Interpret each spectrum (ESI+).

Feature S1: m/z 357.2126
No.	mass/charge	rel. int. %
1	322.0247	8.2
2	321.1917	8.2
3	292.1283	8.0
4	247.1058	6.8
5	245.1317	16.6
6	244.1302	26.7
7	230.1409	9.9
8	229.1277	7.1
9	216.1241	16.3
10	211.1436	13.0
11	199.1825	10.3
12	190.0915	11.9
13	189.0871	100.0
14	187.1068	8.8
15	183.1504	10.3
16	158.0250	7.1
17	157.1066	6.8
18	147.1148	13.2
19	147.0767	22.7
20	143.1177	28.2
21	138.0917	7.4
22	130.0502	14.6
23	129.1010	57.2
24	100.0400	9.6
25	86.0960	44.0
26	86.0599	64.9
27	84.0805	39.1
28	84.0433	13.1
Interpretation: Tentatively Ile-Pro-Gln, CCC(C)C(N)C(=O)N1CCCC1C(=O)NC(CCC(N)=O)C(=O)O or a related isomer (C16H28N4O5, [M+H]+). A better scan would help confirm this. Estimated probability 0.50. Retention time: 86 s.
Fragment ions: 321.1917 C16H25N4O3+ (loss of 2 H2O); 244.1302 C10H18N3O4+ (loss of C6H11NO); 216.1241 C10H18NO4+ (loss of C6H11N3O); 211.1436 C11H19N2O2+ (loss of C5H10N2O3); 189.0871 C7H13N2O4+ (loss of C9H16N2O); 187.1068 C8H15N2O3+ (loss of C8H14N2O2); 147.0767 C5H11N2O3+; 143.1177 C7H15N2O+; 138.0917 C8H12NO+; 130.0502 C5H8NO3+; 100.0400 C4H6NO2+; 86.0960 C5H12N+; 86.0599 C4H8NO+; 84.0805 C5H10N+
Ranked candidates for C16H28N4O5 [M+H]+: Ile-Pro-Gln, CCC(C)C(N)C(=O)N1CCCC1C(=O)NC(CCC(N)=O)C(=O)O, p=28%; Leu-Pro-Gln, CC(C)CC(N)C(=O)N1CCCC1C(=O)NC(CCC(N)=O)C(=O)O, p=14%; none of these, p=58%

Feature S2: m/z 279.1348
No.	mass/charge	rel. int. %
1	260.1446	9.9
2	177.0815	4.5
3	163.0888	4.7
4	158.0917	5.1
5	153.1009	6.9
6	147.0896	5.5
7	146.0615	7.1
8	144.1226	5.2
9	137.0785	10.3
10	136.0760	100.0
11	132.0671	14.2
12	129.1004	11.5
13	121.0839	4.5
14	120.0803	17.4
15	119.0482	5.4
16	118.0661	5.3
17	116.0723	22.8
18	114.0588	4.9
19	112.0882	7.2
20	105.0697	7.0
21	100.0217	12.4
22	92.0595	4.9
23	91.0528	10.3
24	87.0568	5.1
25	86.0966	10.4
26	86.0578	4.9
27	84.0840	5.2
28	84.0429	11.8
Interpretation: Ion C14H19N2O4+, likely [M+H]+ of C14H18N2O4; structure open. Class: Carboxylic acids and derivatives. Estimated probability 0.89. Retention time: 92 s.
Fragment ions: 136.0760 C8H10NO+ (loss of C6H9NO3); 120.0803 C8H10N+ (loss of C6H9NO4); 119.0482 C8H7O+ (loss of C6H12N2O3); 118.0661 C8H8N+ (loss of C6H11NO4); 105.0697 C8H9+ (loss of C6H10N2O4); 86.0966 C5H12N+ (loss of C9H7NO4)

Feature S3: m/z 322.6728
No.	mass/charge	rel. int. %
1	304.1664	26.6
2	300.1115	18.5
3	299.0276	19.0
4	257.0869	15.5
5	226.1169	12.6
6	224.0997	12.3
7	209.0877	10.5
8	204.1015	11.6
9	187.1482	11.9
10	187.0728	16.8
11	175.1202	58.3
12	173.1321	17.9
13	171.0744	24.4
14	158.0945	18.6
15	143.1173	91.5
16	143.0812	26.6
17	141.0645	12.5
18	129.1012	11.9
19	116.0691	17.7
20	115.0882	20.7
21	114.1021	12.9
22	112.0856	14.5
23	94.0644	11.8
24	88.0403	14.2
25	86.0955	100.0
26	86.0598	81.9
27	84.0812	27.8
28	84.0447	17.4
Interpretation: Fragments with one fitting formula: 114.1021 C5H12N3+, 94.0644 C6H8N+, 86.0955 C5H12N+, 86.0598 C4H8NO+, 84.0812 C5H10N+, 84.0447 C4H6NO+. No formula scored well. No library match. Retention time: 87 s.

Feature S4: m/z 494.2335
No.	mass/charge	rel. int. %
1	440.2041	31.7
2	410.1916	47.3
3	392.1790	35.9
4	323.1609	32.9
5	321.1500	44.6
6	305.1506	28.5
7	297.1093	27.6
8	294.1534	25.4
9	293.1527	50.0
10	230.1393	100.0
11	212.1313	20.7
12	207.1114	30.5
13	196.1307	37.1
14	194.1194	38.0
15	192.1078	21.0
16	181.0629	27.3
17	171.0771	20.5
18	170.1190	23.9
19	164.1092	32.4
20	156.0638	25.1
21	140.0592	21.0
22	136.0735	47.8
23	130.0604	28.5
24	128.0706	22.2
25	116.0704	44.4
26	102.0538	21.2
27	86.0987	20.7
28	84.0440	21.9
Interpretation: Tentative composition C20H36N3O11+. A better scan would help confirm this. Estimated probability 0.73. Retention time: 96 s.
Fragment ions: 440.2041 C20H30N3O8+ (loss of 3 H2O); 410.1916 C19H28N3O7+ (loss of CH8O4); 392.1790 C16H28N2O9+•; 294.1534 C12H24NO7+; 230.1393 C11H20NO4+; 212.1313 C14H16N2+•; 181.0629 C11H7N3+•; 171.0771 C7H11N2O3+; 130.0604 C4H8N3O2+; 128.0706 C6H10NO2+; 116.0704 C5H10NO2+; 84.0440 C4H6NO+

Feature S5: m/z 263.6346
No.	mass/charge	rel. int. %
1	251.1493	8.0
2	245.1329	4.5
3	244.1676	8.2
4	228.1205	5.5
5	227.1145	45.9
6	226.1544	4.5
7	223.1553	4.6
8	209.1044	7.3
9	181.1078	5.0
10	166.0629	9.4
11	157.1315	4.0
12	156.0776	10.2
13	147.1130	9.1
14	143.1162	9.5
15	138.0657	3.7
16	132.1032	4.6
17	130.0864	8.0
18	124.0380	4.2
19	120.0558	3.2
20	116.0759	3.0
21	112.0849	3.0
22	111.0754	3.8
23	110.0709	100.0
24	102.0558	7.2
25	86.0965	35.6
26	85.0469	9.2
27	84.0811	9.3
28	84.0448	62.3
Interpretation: No formula scored well. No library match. Retention time: 88 s.

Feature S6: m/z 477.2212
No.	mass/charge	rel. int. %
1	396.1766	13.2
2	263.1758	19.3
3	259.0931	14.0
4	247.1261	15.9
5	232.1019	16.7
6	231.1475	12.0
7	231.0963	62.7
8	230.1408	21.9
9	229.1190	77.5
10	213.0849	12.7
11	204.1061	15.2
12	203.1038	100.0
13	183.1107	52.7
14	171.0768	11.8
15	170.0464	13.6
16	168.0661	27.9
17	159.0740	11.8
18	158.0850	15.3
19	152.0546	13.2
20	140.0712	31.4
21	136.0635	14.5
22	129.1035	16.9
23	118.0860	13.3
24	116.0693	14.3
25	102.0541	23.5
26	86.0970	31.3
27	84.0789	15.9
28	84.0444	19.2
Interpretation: Likely magnesium adduct ion: MgC15H39N3O10S+. Estimated probability 0.54. Retention time: 86 s.

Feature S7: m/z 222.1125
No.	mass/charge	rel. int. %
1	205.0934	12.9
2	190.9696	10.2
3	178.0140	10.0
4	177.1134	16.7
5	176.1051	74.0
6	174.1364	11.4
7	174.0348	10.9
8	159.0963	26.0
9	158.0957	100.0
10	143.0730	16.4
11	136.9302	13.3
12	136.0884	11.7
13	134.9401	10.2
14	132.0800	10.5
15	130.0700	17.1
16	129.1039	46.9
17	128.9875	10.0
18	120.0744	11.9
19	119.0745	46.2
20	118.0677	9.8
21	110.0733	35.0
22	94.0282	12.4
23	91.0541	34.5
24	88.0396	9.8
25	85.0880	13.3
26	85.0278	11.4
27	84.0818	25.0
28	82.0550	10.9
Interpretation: Ion C12H16NO3+, likely [M+H]+ of C12H15NO3; structure open. Retention time: 95 s.

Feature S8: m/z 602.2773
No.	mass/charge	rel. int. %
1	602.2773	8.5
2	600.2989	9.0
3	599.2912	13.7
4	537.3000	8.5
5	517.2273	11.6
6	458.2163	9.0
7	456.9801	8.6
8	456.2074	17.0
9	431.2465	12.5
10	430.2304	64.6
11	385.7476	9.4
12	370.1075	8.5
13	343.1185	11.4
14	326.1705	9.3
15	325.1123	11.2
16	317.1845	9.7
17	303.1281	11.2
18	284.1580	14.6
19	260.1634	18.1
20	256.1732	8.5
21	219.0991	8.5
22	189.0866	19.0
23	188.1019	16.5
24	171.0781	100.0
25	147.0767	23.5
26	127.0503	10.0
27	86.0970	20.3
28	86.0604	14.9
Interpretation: Ion C24H40N7O11+, likely [M+H]+ of C24H39N7O11; structure open. A better scan would help confirm this. Estimated probability 0.85. Retention time: 91 s.
Fragment ions: 602.2773 C24H40N7O11+ precursor; 517.2273 C20H33N6O10+ (loss of C4H7NO); 458.2163 C21H28N7O5+ (loss of C3H12O6); 219.0991 C9H11N6O+; 189.0866 C7H13N2O4+; 171.0781 C10H9N3+•; 147.0767 C5H11N2O3+; 127.0503 C5H7N2O2+; 86.0970 C5H12N+; 86.0604 C4H8NO+

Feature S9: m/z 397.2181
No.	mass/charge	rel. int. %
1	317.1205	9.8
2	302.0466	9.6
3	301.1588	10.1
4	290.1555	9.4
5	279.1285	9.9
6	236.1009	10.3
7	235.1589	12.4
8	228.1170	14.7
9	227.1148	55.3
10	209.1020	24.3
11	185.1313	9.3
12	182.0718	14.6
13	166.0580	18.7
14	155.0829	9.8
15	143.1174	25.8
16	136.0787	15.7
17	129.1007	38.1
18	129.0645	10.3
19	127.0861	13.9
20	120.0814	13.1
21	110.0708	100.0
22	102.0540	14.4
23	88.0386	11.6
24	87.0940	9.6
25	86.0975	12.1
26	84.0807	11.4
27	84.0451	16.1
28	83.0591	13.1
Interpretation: Tentative composition C17H29N6O5+. A better scan would help confirm this. Estimated probability 0.71. Retention time: 93 s.
Fragment ions: 236.1009 C9H12N6O2+•; 227.1148 C9H15N4O3+ (loss of C8H14N2O2); 209.1020 C9H13N4O2+ (loss of C8H16N2O3); 182.0718 C11H8N3+; 143.1174 C7H15N2O+; 127.0861 C6H11N2O+; 120.0814 C8H10N+; 110.0708 C5H8N3+; 102.0540 C4H8NO2+; 88.0386 C3H6NO2+; 84.0807 C5H10N+; 84.0451 C4H6NO+

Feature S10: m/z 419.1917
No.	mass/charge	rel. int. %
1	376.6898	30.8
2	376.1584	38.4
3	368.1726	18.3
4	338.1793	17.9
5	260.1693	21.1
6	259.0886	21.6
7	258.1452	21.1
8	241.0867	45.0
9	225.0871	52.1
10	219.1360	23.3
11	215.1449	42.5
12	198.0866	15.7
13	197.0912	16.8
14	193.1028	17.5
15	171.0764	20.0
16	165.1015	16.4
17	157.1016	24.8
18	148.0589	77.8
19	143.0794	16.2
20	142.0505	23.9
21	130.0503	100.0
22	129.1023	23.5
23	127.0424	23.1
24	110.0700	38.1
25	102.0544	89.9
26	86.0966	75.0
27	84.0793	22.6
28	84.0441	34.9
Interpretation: Tentative composition C20H27N4O6+. This ion alone may not settle the call. Estimated probability 0.58. Retention time: 86 s.
Fragment ions: 258.1452 C11H20N3O4+ (loss of C9H7NO2); 241.0867 C15H13O3+ (loss of C5H14N4O3); 225.0871 C10H13N2O4+ (loss of C10H14N2O2); 219.1360 C12H17N3O+•; 198.0866 C8H12N3O3+; 197.0912 C9H13N2O3+; 171.0764 C7H11N2O3+; 165.1015 C9H13N2O+; 157.1016 C12H13+; 142.0505 C6H8NO3+; 130.0503 C5H8NO3+; 129.1023 C6H13N2O+; 127.0424 C9H5N+•; 102.0544 C4H8NO2+; 86.0966 C5H12N+; 84.0441 C4H6NO+

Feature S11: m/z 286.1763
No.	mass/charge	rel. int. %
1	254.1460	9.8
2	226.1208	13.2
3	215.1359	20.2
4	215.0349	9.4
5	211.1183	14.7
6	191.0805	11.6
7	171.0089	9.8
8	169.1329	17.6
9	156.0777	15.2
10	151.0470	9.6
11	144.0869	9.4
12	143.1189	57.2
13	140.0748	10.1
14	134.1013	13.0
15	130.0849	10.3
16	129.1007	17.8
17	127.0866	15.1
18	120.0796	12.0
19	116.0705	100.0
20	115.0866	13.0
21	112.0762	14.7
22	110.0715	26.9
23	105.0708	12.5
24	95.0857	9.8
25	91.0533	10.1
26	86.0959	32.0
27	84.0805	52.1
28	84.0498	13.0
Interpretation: Ion C13H24N3O4+, likely [M+H]+ of C13H23N3O4; structure open. Estimated probability 0.89. Retention time: 90 s.
Fragment ions: 226.1208 C12H18O4+•; 191.0805 C10H11N2O2+ (loss of C3H13NO2); 169.1329 C9H17N2O+ (loss of C4H7NO3); 127.0866 C6H11N2O+ (loss of C7H13NO3); 116.0705 C5H10NO2+ (loss of C8H14N2O2); 115.0866 C5H11N2O+ (loss of C8H13NO3); 112.0762 C6H10NO+ (loss of C7H14N2O3); 110.0715 C5H8N3+ (loss of C8H16O4); 105.0708 C8H9+ (loss of C5H15N3O4); 95.0857 C7H11+ (loss of C6H13N3O4); 91.0533 C7H7+ (loss of C6H17N3O4); 86.0959 C5H12N+; 84.0805 C5H10N+
Ranked candidates for C13H23N3O4 [M+H]+: CC(C)CC(N)C(=O)NCC(=O)N1CCCC1C(=O)O, p=14%; Gly-Leu-Pro, CC(C)CC(NC(=O)CN)C(=O)N1CCCC1C(=O)O, p=13%; Ile-Gly-Pro, CCC(C)C(N)C(=O)NCC(=O)N1CCCC1C(=O)O, p=7%; Gly-Ile-Pro, CCC(C)C(NC(=O)CN)C(=O)N1CCCC1C(=O)O, p=6%; CC(C)CC(NC(N)=O)C(=O)N1CCCCC1C(=O)O, p=3%; none of these, p=57%

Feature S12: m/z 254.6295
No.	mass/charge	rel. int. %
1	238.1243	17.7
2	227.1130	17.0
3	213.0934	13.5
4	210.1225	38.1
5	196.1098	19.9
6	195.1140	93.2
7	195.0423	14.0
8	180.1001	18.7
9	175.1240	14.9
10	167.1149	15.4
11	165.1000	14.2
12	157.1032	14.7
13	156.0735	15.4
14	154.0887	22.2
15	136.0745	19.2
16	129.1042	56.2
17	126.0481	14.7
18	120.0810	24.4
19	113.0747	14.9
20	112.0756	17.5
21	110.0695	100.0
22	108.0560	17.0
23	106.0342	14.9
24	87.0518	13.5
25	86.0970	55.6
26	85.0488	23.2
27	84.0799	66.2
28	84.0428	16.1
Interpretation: No formula scored well. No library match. Retention time: 88 s.

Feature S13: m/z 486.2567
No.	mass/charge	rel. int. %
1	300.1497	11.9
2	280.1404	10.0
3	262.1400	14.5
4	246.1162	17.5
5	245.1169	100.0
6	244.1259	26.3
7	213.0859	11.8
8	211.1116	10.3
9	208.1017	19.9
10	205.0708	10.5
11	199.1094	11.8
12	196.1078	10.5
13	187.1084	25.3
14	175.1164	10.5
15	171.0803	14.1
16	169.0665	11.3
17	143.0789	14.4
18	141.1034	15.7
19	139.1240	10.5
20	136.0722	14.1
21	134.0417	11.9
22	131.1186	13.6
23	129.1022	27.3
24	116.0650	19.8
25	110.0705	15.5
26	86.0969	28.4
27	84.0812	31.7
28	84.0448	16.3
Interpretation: Tentative composition C21H36N5O8+. A better scan would help confirm this. Estimated probability 0.73. Retention time: 99 s.
Fragment ions: 300.1497 C8H22N5O7+ (loss of C13H14O); 262.1400 C10H20N3O5+; 246.1162 C17H14N2+•; 245.1169 C15H17O3+; 244.1259 C5H18N5O6+; 211.1116 C15H15O+; 199.1094 C12H13N3+•; 196.1078 C9H14N3O2+; 187.1084 C8H15N2O3+; 171.0803 C12H11O+; 136.0722 C3H10N3O3+; 131.1186 C6H15N2O+; 129.1022 C6H13N2O+; 110.0705 C5H8N3+; 86.0969 C5H12N+; 84.0812 C5H10N+; 84.0448 C4H6NO+

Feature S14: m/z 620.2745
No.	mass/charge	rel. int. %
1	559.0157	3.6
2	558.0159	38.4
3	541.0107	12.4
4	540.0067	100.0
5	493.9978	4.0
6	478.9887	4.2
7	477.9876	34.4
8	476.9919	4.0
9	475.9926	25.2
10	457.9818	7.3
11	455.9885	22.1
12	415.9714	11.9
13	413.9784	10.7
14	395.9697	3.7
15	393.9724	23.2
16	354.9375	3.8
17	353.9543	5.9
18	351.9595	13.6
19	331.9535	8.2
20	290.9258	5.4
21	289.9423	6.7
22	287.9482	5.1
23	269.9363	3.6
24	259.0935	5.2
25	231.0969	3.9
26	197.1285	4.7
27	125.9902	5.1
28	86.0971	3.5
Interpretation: Composition C25H42N5O13+; not identified further. A better scan would help confirm this. Much of the strong signal is not assigned to this ion. Retention time: 93 s.

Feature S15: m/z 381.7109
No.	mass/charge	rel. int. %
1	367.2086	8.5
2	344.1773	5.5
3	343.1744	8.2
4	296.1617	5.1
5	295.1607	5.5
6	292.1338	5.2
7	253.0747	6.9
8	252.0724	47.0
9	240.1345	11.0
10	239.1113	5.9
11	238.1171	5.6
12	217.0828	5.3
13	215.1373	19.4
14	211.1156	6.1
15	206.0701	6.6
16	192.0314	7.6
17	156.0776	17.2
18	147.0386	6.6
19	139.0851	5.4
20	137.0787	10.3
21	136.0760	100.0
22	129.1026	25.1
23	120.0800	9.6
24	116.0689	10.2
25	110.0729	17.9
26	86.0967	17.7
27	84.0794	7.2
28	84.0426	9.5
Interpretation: Fragments with one fitting formula: 136.0760 C8H10NO+, 129.1026 C6H13N2O+, 120.0800 C8H10N+, 86.0967 C5H12N+. No formula scored well. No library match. Retention time: 101 s.

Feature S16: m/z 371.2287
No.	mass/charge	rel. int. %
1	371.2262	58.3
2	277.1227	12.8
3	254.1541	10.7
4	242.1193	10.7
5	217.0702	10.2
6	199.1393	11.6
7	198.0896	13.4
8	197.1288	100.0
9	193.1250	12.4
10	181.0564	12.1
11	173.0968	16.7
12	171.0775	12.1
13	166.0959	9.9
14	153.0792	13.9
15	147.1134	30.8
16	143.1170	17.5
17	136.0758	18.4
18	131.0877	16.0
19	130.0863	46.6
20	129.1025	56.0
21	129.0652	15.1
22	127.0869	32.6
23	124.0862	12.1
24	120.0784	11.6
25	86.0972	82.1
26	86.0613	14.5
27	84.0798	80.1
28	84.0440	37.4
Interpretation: Fragments with one fitting formula: 136.0758 C8H10NO+, 129.1025 C6H13N2O+, 129.0652 C5H9N2O2+, 127.0869 C6H11N2O+, 124.0862 C6H10N3+, 86.0972 C5H12N+, 84.0798 C5H10N+, 84.0440 C4H6NO+. Tentative formulas, best first: C17H31N4O5+ 0.30. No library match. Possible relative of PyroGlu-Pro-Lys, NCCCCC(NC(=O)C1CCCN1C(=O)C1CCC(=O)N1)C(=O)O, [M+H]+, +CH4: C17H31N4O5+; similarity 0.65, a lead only. Retention time: 92 s.

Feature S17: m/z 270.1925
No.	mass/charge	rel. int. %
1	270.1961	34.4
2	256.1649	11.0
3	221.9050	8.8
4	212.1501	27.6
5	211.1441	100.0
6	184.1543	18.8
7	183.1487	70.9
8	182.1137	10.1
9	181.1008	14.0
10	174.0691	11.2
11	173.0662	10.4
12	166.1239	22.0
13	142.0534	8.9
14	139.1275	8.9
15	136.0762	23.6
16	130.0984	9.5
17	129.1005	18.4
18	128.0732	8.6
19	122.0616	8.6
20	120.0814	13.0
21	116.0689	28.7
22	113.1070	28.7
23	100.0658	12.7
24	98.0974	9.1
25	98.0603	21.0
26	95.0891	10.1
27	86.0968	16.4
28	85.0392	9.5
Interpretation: Tentative composition C12H24N5O2+. A better scan would help confirm this. Estimated probability 0.72. Retention time: 99 s.
Fragment ions: 211.1441 C11H19N2O2+ (loss of CH5N3); 183.1487 C10H19N2O+ (loss of C2H5N3O); 136.0762 C8H10NO+ (loss of C4H14N4O); 120.0814 C8H10N+ (loss of C4H14N4O2); 113.1070 C6H13N2+ (loss of C6H11N3O2); 98.0974 C6H12N+ (loss of C6H12N4O2); 98.0603 C5H8NO+ (loss of C7H16N4O); 86.0968 C5H12N+ (loss of C7H12N4O2); 85.0392 C3H5N2O+ (loss of C9H19N3O)
Ranked candidates for C12H23N5O2 [M+H]+: cyclo(L-Leu-Arg), CC(C)CC1NC(=O)C(CCCNC(=N)N)NC1=O, p=25%; CCC(C)C1NC(=O)C(CCCNC(=N)N)NC1=O (in silico), p=4%; none of these, p=71%

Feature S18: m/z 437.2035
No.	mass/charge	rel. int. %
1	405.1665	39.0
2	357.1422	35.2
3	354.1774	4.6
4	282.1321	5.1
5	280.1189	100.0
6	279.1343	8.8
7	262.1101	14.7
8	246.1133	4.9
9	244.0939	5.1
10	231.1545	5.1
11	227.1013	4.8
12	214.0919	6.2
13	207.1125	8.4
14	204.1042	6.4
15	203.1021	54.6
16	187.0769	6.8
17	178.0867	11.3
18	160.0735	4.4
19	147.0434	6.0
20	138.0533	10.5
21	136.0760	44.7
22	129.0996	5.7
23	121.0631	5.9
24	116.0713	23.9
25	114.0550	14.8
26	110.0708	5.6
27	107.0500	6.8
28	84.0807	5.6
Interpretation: Ion C20H29N4O7+, likely [M+H]+ of C20H28N4O7; structure open. Estimated probability 0.78. Retention time: 89 s.
Fragment ions: 357.1422 C14H21N4O7+ (loss of C6H8); 280.1189 C14H18NO5+ (loss of C6H11N3O2); 279.1343 C14H19N2O4+ (loss of C6H10N2O3); 262.1101 C17H14N2O+•; 246.1133 C14H16NO3+ (loss of C6H13N3O4); 227.1013 C10H15N2O4+; 214.0919 C6H16NO7+; 207.1125 C11H15N2O2+; 203.1021 C8H15N2O4+; 178.0867 C10H12NO2+; 147.0434 C9H7O2+; 138.0533 C5H6N4O+•; 136.0760 C8H10NO+; 116.0713 C5H10NO2+; 114.0550 C5H8NO2+; 110.0708 C5H8N3+; 107.0500 C7H7O+; 84.0807 C5H10N+

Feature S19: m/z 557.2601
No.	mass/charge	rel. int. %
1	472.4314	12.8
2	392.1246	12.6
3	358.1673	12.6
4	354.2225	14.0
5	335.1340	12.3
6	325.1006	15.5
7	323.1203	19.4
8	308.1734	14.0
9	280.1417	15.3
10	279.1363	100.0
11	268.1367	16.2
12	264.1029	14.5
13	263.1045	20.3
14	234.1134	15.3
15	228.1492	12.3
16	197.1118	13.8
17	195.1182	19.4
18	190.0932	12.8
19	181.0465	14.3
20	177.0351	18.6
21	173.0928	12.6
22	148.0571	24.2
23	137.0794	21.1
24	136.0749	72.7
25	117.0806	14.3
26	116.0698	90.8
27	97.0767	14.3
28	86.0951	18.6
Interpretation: Tentatively tyrosyl-proline, NC(Cc1ccc(O)cc1)C(=O)N1CCCC1C(=O)O or a related isomer (C14H18N2O4, [2M+H]+). This ion alone may not settle the call. Estimated probability 0.62. Retention time: 99 s.
Fragment ions: 392.1246 C23H20O6+•; 358.1673 C23H22N2O2+•; 335.1340 C15H19N4O5+; 323.1203 C10H19N4O8+; 308.1734 C16H24N2O4+•; 264.1029 C17H14NO2+; 263.1045 C16H13N3O+•; 234.1134 C13H16NO3+; 228.1492 C14H18N3+; 181.0465 C4H9N2O6+; 173.0928 C7H13N2O3+; 136.0749 C8H10NO+; 116.0698 C5H10NO2+; 97.0767 C5H9N2+

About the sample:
Sample origin: Bifidobacterium breve
Mass spectrometer: maXis
Preparation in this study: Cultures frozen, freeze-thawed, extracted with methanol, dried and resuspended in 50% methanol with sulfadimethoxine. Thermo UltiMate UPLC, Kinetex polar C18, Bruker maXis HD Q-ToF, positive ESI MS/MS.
Time: 72 h anaerobic incubation
Material: bacterial culture
Method: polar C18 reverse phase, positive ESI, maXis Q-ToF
Strain: Bifidobacterium breve JCP7499
Medium: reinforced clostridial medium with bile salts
Extract: methanol
Dataset: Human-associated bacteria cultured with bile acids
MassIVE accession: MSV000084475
